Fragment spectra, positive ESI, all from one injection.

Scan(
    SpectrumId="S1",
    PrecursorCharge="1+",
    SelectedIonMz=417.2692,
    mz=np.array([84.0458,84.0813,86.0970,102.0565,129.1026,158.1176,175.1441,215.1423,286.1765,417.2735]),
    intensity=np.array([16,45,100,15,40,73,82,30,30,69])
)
Low-mass fragments fit 158.1176 C8H16NO2+, 129.1026 C6H13N2O+, 86.0970 C5H12N+, 84.0813 C5H10N+. Often a marker: 86.0970 (leucine or isoleucine immonium), 84.0813 (lysine or pipecolate immonium); isomers are possible. No confident formula. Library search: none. RT 0.9 min.

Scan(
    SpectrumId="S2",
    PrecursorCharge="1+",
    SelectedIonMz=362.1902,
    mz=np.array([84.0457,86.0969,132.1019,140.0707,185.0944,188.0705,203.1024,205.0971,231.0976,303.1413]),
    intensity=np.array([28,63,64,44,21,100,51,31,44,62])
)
Low-mass fragments fit 140.0707 C7H10NO2+, 132.1019 C6H14NO2+, 86.0969 C5H12N+. Often a marker: 86.0969 (leucine or isoleucine immonium); isomers are possible. No confident formula. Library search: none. RT 1.2 min.

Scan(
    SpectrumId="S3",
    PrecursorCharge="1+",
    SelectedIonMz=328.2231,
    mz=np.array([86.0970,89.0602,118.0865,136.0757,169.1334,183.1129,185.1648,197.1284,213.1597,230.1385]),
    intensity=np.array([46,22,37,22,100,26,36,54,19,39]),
    assignment=["C5H12N+","","C5H12NO2+","C8H10NO+","C9H17N2O+","C9H15N2O2+","C10H21N2O+","C10H17N2O2+","C11H21N2O2+","C11H20NO4+ (loss of C5H10N2)"]
)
Likely formula C16H29N3O4 ([M+H]+, ion C16H30N3O4+). Likely class: Carboxylic acids and derivatives. (p = 0.79). RT 2.0 min.
Candidates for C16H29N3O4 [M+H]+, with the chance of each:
Pro-Val-Ile, CCC(C)C(NC(=O)C(NC(=O)C1CCCN1)C(C)C)C(=O)O 21%
none of these 79%

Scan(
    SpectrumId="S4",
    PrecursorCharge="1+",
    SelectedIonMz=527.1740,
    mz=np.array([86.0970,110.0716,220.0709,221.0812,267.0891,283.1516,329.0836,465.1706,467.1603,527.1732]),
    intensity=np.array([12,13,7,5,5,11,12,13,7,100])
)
Low-mass fragments fit 86.0970 C5H12N+. No confident formula. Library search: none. RT 2.0 min.

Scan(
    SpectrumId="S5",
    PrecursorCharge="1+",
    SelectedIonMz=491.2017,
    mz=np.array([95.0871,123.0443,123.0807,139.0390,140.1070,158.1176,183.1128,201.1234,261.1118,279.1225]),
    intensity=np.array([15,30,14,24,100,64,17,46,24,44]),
    assignment=["","C7H7O2+","","C7H7O3+","C8H14NO+","C8H16NO2+","C9H15N2O2+","C9H17N2O3+","C15H17O4+","C15H19O5+"]
)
Likely formula C24H30N2O9 ([M+H]+, ion C24H31N2O9+). (p = 0.81). RT 1.8 min.

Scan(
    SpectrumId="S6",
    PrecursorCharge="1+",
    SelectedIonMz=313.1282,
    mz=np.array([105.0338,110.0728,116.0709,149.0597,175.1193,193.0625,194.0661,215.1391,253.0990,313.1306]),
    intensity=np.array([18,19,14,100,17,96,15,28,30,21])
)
Low-mass fragments fit 116.0709 C5H10NO2+. No confident formula. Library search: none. RT 1.1 min.

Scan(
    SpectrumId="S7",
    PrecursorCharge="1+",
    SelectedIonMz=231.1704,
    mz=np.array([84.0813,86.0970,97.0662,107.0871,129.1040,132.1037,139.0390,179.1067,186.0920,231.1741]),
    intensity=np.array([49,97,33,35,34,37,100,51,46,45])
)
Composition C11H23N2O3+; not identified further. This scan alone may not settle the call. Some main peaks are unassigned, so the spectrum may be mixed. RT 1.6 min.

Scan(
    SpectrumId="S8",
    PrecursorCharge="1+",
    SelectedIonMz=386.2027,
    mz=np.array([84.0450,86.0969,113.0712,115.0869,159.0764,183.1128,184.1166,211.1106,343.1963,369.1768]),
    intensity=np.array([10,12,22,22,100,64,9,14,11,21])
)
Precursor loses NH3 to 369.1768, HNCO to 343.1963. Low-mass fragments fit 159.0764 C6H11N2O3+, 115.0869 C5H11N2O+, 113.0712 C5H9N2O+, 86.0969 C5H12N+, 84.0450 C4H6NO+. Ranked ion formulas (unconfirmed): C16H28N5O6+ 0.26. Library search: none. RT 0.7 min.

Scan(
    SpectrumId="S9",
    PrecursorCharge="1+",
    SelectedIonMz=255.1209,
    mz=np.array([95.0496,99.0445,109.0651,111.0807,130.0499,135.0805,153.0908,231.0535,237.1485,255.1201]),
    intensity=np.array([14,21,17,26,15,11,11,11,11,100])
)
Low-mass fragments fit 135.0805 C9H11O+, 111.0807 C7H11O+, 99.0445 C5H7O2+. No confident formula. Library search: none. RT 2.3 min.

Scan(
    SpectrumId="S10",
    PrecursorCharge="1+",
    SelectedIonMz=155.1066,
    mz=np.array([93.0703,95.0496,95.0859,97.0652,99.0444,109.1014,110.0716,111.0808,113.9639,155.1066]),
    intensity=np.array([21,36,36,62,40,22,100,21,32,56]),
    assignment=["C7H9+ (loss of C2H6O2)","C6H7O+ (loss of C3H8O)","C7H11+ (loss of C2H4O2)","C6H9O+ (loss of C3H6O)","C5H7O2+ (loss of C4H8)","C8H13+ (loss of CH2O2)","","C7H11O+ (loss of C2H4O)","","C9H15O2+ (precursor)"]
)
Composition C9H15O2+; not identified further. Possibly formed in the source. (p = 1.00). RT 1.6 min.

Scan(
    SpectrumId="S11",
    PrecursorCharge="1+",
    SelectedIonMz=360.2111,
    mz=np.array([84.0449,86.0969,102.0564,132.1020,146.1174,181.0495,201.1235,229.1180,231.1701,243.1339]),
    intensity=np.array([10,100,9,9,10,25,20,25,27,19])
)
Low-mass fragments fit 146.1174 C7H16NO2+, 132.1020 C6H14NO2+, 86.0969 C5H12N+, 84.0449 C4H6NO+. Often a marker: 86.0969 (leucine or isoleucine immonium); isomers are possible. No confident formula. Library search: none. RT 2.0 min.

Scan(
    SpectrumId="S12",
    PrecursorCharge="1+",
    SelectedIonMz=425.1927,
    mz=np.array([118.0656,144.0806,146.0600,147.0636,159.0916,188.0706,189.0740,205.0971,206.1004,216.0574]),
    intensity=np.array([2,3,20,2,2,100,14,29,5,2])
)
No confident formula. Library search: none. RT 1.1 min.

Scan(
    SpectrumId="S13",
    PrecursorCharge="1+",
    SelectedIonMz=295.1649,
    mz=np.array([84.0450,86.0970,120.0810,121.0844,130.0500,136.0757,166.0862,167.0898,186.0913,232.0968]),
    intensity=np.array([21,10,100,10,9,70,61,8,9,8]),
    assignment=["C4H6NO+","C5H12N+","C8H10N+","","C5H8NO3+","C8H10NO+","C9H12NO2+","","C12H12NO+","C13H14NO3+ (loss of C2H9NO)"]
)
[M+H]+ of C15H22N2O4; probably H-Tyr-Leu-OH, CC(C)CC(NC(=O)C(N)Cc1ccc(O)cc1)C(=O)O or a near isomer. Likely class: Carboxylic acids and derivatives. (p = 0.84). RT 1.5 min.
Candidates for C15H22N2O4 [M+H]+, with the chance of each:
H-Tyr-Ile-OH, CCC(C)C(NC(=O)C(N)Cc1ccc(O)cc1)C(=O)O 14%
H-Tyr-Leu-OH, CC(C)CC(NC(=O)C(N)Cc1ccc(O)cc1)C(=O)O 13%
none of these 73%

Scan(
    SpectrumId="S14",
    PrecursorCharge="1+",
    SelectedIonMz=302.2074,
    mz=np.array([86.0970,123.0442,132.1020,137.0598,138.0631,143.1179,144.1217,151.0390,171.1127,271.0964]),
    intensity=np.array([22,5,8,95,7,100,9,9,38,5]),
    assignment=["C5H12N+","C7H7O2+","C6H14NO2+","C8H9O2+","","C7H15N2O+","","C8H7O3+","C8H15N2O2+",""]
)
Likely formula C14H27N3O4 ([M+H]+, ion C14H28N3O4+). (p = 0.89). RT 1.8 min.
Candidates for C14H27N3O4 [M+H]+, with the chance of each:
Ala-Val-Leu, CC(C)CC(NC(=O)C(NC(=O)C(C)N)C(C)C)C(=O)O 18%
Ala-Val-Ile, CCC(C)C(NC(=O)C(NC(=O)C(C)N)C(C)C)C(=O)O 9%
none of these 73%

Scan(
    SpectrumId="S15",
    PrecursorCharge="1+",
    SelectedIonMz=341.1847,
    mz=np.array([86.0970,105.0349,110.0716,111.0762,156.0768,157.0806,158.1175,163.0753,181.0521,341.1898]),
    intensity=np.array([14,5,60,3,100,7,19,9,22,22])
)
Low-mass fragments fit 158.1175 C8H16NO2+, 86.0970 C5H12N+. No confident formula. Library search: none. RT 1.2 min.

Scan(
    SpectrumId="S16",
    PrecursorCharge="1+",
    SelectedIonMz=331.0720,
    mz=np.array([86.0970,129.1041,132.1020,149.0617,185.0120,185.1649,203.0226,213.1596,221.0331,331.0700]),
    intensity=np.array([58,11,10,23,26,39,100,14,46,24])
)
Low-mass fragments fit 86.0970 C5H12N+. Often a marker: 86.0970 (leucine or isoleucine immonium); isomers are possible. No confident formula. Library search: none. RT 0.9 min.

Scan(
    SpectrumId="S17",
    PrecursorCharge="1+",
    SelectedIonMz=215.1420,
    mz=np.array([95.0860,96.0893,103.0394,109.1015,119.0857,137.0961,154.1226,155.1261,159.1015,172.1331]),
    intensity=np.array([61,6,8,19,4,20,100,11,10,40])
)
Precursor loses C6H6 to 137.0961. Low-mass fragments fit 137.0961 C9H13O+, 109.1015 C8H13+, 95.0860 C7H11+. No confident formula. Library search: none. RT 2.3 min.

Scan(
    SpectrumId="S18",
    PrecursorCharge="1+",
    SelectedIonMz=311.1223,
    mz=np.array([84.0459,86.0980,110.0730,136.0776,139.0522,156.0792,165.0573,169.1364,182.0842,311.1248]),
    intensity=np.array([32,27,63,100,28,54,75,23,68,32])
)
Best ion formula, uncertain: C12H20N2NaO6+. The call may need more than this one scan. RT 0.9 min.

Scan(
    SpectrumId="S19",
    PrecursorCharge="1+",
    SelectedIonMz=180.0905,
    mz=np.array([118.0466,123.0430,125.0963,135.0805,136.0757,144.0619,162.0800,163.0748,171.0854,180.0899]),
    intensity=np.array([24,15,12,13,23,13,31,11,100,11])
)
Precursor loses H2O to 162.0800. Low-mass fragments fit 136.0757 C8H10NO+, 135.0805 C9H11O+. Often a marker: 136.0757 (tyrosine immonium); isomers are possible. No confident formula. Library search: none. RT 0.9 min.

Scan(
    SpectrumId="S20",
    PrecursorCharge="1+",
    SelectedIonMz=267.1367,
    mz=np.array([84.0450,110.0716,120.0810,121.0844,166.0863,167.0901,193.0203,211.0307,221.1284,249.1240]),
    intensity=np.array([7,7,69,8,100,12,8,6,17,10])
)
Low-mass fragments fit 120.0810 C8H10N+. Often a marker: 120.0810 (phenylalanine immonium); isomers are possible. No confident formula. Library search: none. RT 1.1 min.

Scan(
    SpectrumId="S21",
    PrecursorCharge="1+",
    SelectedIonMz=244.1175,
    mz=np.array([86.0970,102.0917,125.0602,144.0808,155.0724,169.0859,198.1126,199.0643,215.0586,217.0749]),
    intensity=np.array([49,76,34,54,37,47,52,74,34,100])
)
Precursor loses CH2O2 to 198.1126, C2H5NO2 to 169.0859. Low-mass fragments fit 125.0602 C7H9O2+, 102.0917 C5H12NO+, 86.0970 C5H12N+. Often a marker: 86.0970 (leucine or isoleucine immonium); isomers are possible. No confident formula. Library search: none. RT 1.2 min.

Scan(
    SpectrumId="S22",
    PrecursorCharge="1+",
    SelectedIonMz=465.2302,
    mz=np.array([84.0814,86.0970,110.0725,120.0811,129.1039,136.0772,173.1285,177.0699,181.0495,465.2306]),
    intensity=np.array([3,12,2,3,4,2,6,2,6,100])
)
Low-mass fragments fit 173.1285 C8H17N2O2+, 120.0811 C8H10N+, 86.0970 C5H12N+, 84.0814 C5H10N+. Often a marker: 120.0811 (phenylalanine immonium), 86.0970 (leucine or isoleucine immonium), 84.0814 (lysine or pipecolate immonium); isomers are possible. No confident formula. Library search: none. RT 2.5 min.

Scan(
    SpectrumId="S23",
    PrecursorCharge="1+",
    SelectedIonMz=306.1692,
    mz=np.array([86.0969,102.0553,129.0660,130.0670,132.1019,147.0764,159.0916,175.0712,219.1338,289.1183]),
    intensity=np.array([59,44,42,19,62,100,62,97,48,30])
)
Low-mass fragments fit 159.0916 C10H11N2+, 132.1019 C6H14NO2+, 129.0660 C5H9N2O2+, 102.0553 C4H8NO2+, 86.0969 C5H12N+. Often a marker: 159.0916 (tryptophan immonium), 86.0969 (leucine or isoleucine immonium); isomers are possible. No confident formula. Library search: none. RT 0.8 min.

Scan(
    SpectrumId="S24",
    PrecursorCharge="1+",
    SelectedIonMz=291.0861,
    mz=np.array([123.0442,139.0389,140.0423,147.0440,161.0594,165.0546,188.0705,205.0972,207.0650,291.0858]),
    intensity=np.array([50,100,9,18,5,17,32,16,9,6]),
    assignment=["C7H7O2+","C7H7O3+","","C9H7O2+","C10H9O2+","C9H9O3+","","","C11H11O4+ (loss of C4H4O2)","C15H15O6+ (precursor)"]
)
[M+H]+ of C15H14O6, probably epicatechin, Oc1cc(O)c2c(c1)OC(c1ccc(O)c(O)c1)C(O)C2. Likely class: Flavonoids. (p = 0.81). RT 1.6 min.
Candidates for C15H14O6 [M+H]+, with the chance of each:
epicatechin, Oc1cc(O)c2c(c1)OC(c1ccc(O)c(O)c1)C(O)C2 81%
none of these 19%

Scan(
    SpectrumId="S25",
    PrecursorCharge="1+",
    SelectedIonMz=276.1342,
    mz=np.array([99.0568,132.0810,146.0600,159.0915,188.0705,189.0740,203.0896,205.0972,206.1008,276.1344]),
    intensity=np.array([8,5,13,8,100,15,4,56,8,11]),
    assignment=["","C9H10N+","C9H8NO+","C10H11N2+","C11H10NO2+ (loss of C3H8N2O)","","","C11H13N2O2+ (loss of C3H5NO)","","C14H18N3O3+ (precursor)"]
)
[M+H]+ of C14H17N3O3; probably Alanyl-tryptophan, CC(N)C(=O)NC(Cc1c[nH]c2ccccc12)C(=O)O or a near isomer. Likely class: Carboxylic acids and derivatives. (p = 0.72). RT 1.7 min.
Candidates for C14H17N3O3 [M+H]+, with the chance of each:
Alanyl-tryptophan, CC(N)C(=O)NC(Cc1c[nH]c2ccccc12)C(=O)O 72%
none of these 28%

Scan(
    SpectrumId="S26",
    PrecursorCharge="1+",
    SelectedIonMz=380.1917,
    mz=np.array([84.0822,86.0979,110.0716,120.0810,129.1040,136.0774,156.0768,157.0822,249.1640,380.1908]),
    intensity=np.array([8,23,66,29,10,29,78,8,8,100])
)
Low-mass fragments fit 156.0768 C6H10N3O2+, 120.0810 C8H10N+. Often a marker: 120.0810 (phenylalanine immonium); isomers are possible. No confident formula. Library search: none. RT 0.8 min.

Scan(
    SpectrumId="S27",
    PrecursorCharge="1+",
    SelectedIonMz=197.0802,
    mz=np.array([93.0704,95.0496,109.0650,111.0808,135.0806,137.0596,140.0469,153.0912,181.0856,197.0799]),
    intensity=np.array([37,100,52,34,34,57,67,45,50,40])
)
Precursor loses CO2 to 153.0912, C2H4O2 to 137.0596, C3H2O3 to 111.0808. Low-mass fragments fit 135.0806 C9H11O+, 111.0808 C7H11O+, 109.0650 C7H9O+, 95.0496 C6H7O+, 93.0704 C7H9+. No confident formula. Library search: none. RT 1.3 min.

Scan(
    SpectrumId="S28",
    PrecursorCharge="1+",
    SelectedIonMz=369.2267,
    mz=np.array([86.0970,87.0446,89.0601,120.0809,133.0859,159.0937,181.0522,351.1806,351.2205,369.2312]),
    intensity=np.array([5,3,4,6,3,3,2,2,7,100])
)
Low-mass fragments fit 133.0859 C6H13O3+, 120.0809 C8H10N+, 89.0601 C4H9O2+, 87.0446 C4H7O2+, 86.0970 C5H12N+. Often a marker: 133.0859 (polyethylene glycol unit), 120.0809 (phenylalanine immonium), 89.0601 (polyethylene glycol unit); isomers are possible. No confident formula. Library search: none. RT 2.2 min.

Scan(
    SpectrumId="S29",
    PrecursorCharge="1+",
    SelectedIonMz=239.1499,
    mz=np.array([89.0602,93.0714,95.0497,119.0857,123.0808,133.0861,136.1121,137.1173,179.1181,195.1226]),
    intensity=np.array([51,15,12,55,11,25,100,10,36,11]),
    assignment=["C4H9O2+","","C6H7O+","C9H11+","","C6H13O3+","","","","C8H19O5+ (loss of C2H4O)"]
)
Composition C10H23O6+; not identified further. This scan alone may not settle the call. (p = 0.92). RT 1.2 min.

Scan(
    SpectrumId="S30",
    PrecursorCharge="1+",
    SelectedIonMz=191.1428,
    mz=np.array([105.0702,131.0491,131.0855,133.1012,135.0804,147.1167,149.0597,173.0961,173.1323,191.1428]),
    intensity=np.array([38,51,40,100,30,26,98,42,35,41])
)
Precursor loses H2O to 173.1323, C4H8 to 135.0804. Low-mass fragments fit 173.1323 C13H17+, 147.1167 C11H15+, 135.0804 C9H11O+, 133.1012 C10H13+, 131.0855 C10H11+, 105.0702 C8H9+. No confident formula. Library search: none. RT 2.2 min.

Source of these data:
Organism: Homo sapiens
Mass spectrometer: Q Exactive
Preparation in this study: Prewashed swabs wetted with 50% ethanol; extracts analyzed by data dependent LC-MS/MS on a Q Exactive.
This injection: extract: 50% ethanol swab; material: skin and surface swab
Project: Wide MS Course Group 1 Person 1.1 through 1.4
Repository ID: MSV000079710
